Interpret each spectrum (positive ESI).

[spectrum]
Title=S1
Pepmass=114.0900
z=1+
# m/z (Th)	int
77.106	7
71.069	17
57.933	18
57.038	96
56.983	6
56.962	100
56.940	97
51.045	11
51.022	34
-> Ion formula C6H12NO+; adduct and structure open. A better scan would help confirm this. Some main peaks are unassigned, so the spectrum may be mixed. RT = 543 s

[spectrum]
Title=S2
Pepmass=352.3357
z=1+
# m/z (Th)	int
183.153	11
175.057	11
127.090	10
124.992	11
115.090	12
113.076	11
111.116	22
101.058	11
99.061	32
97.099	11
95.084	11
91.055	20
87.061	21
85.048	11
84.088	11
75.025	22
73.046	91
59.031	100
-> By mass alone: 111.116 C8H15+, 95.084 C7H11+. RT = 543 s

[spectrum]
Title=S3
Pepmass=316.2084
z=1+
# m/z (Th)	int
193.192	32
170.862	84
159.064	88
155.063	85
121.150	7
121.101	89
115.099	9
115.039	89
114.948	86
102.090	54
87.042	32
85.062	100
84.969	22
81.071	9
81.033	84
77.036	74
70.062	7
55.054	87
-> Best ion formula, uncertain: C16H30NO5+. A better scan would help confirm this. RT = 545 s

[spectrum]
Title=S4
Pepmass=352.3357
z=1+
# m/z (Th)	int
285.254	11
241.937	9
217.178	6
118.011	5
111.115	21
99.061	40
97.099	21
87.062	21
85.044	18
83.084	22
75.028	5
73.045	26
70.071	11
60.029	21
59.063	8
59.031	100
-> By mass alone: 111.115 C8H15+, 97.099 C7H13+, 83.084 C6H11+. RT = 547 s

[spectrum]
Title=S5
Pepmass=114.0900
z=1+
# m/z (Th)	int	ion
114.090	73	C6H12NO+ precursor
97.005	47
96.080	48	C6H10N+ (loss of H2O)
90.039	50
79.053	52	C6H7+ (loss of H2O + NH3)
78.996	100
72.935	50
71.950	48
70.064	48	C4H8N+ (loss of C2H4O)
69.069	95	C5H9+ (loss of CH3NO)
67.932	22
67.053	97	C5H7+ (loss of CH5NO)
65.037	48	C5H5+ (loss of CH7NO)
61.906	18
60.986	52
55.932	41
55.054	95	C4H7+ (loss of C2H5NO)
53.039	46	C4H5+ (loss of C2H7NO)
-> Likely formula C6H11NO ([M+H]+, ion C6H12NO+). Confidence 0.75. RT = 548 s.
Chance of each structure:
- Leucine, CC(C)CC(N)C(=O)O as [M+H-H2O]+ (0.18)
- Caprolactam, OC1=NCCCCC1 as [M+H]+ (0.07)
- not listed (0.75)

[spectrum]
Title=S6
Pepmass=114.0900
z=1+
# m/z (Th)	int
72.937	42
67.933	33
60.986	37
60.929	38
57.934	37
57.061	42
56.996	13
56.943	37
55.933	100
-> Reads as inorganic or metal-containing ion. Confidence 0.80. RT = 548 s

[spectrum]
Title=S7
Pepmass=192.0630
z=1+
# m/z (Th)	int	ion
192.064	49	C10H10NO3+ precursor
164.070	13	C9H10NO2+ (loss of CO)
163.058	27
162.053	100	C9H8NO2+ (loss of CH2O)
148.120	14
135.041	13
134.100	10
121.027	97	C7H5O2+ (loss of C3H5NO)
119.045	14
107.048	13	C7H7O+ (loss of C3H3NO2)
105.056	11	C7H7N+•
91.055	14
79.052	26	C6H7+
72.937	15
68.996	14	C3HO2+
68.962	13
65.038	24	C5H5+
58.065	14
-> Likely formula C10H9NO3 ([M+H]+, ion C10H10NO3+). A better scan would help confirm this. Confidence 0.71. RT = 549 s

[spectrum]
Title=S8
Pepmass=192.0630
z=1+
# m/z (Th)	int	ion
184.924	10
148.073	11
135.099	11
134.892	10
132.900	9
122.029	10
121.073	4
121.027	100	C7H5O2+ (loss of C3H5NO)
106.063	10
102.031	10
94.014	5
82.055	5
77.038	34	C6H5+
72.056	5
70.955	10
65.071	6
65.038	76	C5H5+
60.983	10
-> Best ion formula, uncertain: C10H10NO3+. A better scan would help confirm this. Confidence 0.85. RT = 550 s

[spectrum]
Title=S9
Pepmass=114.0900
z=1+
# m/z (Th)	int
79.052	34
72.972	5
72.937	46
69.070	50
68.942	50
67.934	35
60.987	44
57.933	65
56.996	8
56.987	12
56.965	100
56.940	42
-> Ion formula C6H12NO+; adduct and structure open. A better scan would help confirm this. Some main peaks are unassigned, so the spectrum may be mixed. RT = 553 s

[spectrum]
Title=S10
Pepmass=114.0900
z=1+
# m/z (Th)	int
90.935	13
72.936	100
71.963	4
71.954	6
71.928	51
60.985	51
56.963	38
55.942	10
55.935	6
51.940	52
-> Reads as inorganic or metal-containing ion. Confidence 0.80. RT = 553 s

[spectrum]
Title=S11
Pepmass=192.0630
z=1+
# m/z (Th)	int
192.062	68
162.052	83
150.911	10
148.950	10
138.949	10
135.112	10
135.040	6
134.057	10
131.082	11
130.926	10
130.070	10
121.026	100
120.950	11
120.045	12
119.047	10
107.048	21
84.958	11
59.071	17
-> Best ion formula, uncertain: C10H10NO3+. A better scan would help confirm this. RT = 554 s

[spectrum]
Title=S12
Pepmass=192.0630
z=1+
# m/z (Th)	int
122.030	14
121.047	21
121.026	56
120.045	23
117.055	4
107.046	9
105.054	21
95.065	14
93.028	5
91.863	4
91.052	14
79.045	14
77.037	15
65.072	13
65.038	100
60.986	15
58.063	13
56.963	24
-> Best ion formula, uncertain: C10H10NO3+. A better scan would help confirm this. Some main peaks are unassigned, so the spectrum may be mixed. RT = 555 s

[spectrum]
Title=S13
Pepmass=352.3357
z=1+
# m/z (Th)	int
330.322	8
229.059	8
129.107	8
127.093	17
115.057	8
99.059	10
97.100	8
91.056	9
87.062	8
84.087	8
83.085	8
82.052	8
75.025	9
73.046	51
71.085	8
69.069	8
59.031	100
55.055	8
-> By mass alone: 97.100 C7H13+, 83.085 C6H11+, 71.085 C5H11+, 69.069 C5H9+. RT = 557 s

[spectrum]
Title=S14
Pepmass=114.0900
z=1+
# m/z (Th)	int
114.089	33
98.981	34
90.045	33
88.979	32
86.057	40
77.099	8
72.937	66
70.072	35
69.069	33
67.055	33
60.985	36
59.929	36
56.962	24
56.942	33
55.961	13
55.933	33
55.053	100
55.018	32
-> Best ion formula, uncertain: C6H12NO+. Some main peaks are unassigned, so the spectrum may be mixed. RT = 558 s

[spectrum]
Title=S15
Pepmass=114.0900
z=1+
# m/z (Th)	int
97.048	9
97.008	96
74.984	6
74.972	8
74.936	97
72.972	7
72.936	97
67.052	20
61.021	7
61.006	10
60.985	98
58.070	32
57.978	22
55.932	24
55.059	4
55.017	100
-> Ion formula C6H12NO+; adduct and structure open. A better scan would help confirm this. Some main peaks are unassigned, so the spectrum may be mixed. RT = 558 s

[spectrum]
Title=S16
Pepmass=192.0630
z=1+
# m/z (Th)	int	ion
192.060	9
163.054	7
162.053	69	C9H8NO2+ (loss of CH2O)
142.060	10
136.897	9
135.042	11
123.033	8
121.026	100	C7H5O2+ (loss of C3H5NO)
120.043	29	C7H6NO+ (loss of C3H4O2)
118.076	11	C9H10+•
118.027	10	C7H4NO+ (loss of C3H6O2)
113.094	10
112.920	10
107.084	12
107.048	20	C7H7O+ (loss of C3H3NO2)
91.054	8	C7H7+
71.052	10
65.037	10	C5H5+
-> Best ion formula, uncertain: C10H10NO3+. Confidence 0.59. RT = 559 s

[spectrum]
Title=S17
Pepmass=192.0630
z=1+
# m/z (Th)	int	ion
159.028	13
121.026	26	C7H5O2+ (loss of C3H5NO)
118.917	14
107.047	39
93.032	32	C6H5O+ (loss of C4H5NO2)
92.047	13
79.054	27	C6H7+
76.029	8
72.936	13
66.039	15
65.082	6
65.038	100	C5H5+
60.985	8
-> Best ion formula, uncertain: C10H10NO3+. A better scan would help confirm this. Confidence 0.79. RT = 559 s

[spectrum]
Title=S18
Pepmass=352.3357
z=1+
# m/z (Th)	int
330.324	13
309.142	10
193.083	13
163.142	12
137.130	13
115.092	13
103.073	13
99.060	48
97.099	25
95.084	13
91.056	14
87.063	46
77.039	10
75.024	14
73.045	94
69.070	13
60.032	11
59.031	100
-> By mass alone: 97.099 C7H13+, 77.039 C6H5+, 69.070 C5H9+. RT = 562 s

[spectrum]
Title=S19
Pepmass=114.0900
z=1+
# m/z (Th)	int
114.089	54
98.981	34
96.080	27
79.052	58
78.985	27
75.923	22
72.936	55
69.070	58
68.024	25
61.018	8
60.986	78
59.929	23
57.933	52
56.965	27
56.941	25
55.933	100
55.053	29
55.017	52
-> Ion formula C6H12NO+; adduct and structure open. A better scan would help confirm this. Some main peaks are unassigned, so the spectrum may be mixed. RT = 563 s

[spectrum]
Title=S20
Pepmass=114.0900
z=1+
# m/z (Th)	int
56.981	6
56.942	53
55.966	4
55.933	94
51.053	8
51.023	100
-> Reads as inorganic or metal-containing ion. Confidence 0.80. RT = 563 s

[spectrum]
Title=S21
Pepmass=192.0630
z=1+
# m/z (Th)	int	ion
192.062	17	C10H10NO3+ precursor
164.065	14
163.057	16
162.052	50
144.090	8
134.059	9	C8H8NO+ (loss of C2H2O2)
130.898	8
122.029	14
121.061	14
121.027	100	C7H5O2+ (loss of C3H5NO)
120.044	50	C7H6NO+ (loss of C3H4O2)
107.047	29
95.048	8	C6H7O+ (loss of C4H3NO2)
79.052	8
73.028	8	C3H5O2+
72.938	9
68.048	8	C4H6N+
59.047	8
-> Best ion formula, uncertain: C10H10NO3+. Confidence 0.59. RT = 564 s

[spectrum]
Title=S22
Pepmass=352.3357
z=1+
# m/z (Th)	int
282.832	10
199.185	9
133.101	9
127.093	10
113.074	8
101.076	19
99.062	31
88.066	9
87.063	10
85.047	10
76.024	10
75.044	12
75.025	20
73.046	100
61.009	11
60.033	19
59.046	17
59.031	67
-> By mass alone: 133.101 C10H13+, 75.044 C3H7O2+. RT = 567 s

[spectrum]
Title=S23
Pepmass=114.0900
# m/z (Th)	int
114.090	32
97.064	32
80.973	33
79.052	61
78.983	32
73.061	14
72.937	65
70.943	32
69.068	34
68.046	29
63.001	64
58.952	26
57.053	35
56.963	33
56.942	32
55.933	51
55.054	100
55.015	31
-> Best ion formula, uncertain: C6H12NO+. Some main peaks are unassigned, so the spectrum may be mixed. RT = 568 s

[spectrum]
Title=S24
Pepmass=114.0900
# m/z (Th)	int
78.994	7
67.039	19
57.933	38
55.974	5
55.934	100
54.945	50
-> Best ion formula, uncertain: C6H12NO+. A better scan would help confirm this. Some main peaks are unassigned, so the spectrum may be mixed. RT = 568 s

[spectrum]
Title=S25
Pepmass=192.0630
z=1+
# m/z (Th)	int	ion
192.061	29
163.055	9
162.053	56	C9H8NO2+ (loss of CH2O)
152.899	6
135.042	9
134.888	9
132.901	7
122.029	8
121.027	100	C7H5O2+ (loss of C3H5NO)
120.042	15
119.987	8
107.048	21	C7H7O+ (loss of C3H3NO2)
95.083	8
91.052	9
80.024	9
79.054	9	C6H7+
65.037	18	C5H5+
57.935	9
-> Best ion formula, uncertain: C10H10NO3+. Confidence 0.59. RT = 569 s

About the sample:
Sample origin: Brachypodium distachyon
Mass spectrometer: 6520 Quadrupole Time-of-Flight LC/MS
Material: plant growth solution
Strain: Bd21 and SBW25
Study: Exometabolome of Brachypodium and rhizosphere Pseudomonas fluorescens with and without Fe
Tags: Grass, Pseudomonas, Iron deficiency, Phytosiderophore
